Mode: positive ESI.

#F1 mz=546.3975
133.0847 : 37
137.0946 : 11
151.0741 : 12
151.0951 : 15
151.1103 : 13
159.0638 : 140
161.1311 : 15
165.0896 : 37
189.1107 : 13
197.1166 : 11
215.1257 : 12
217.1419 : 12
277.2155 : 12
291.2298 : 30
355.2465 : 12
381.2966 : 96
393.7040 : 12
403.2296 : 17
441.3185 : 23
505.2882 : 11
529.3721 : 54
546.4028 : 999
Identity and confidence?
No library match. No formula scored well. Small ions: 165.0896 C10H13O2+, 161.1311 C12H17+, 159.0638 C7H11O4+, 151.1103 C10H15O+, 151.0951 C6H15O4+, 151.0741 C9H11O2+, 137.0946 C9H13O+, 133.0847 C6H13O3+. Commonly read as 133.0847 (polyethylene glycol unit), though other structures fit. Retention 667 s.

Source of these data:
Instrument: Orbitrap Fusion
Preparation in this study: Positive mode LC-MS/MS on an Orbitrap Fusion; MS2 acquisition.
Method: positive mode, MS2, Orbitrap Fusion
Study: DOM Interlab-LCMS 2021 - lab20
MassIVE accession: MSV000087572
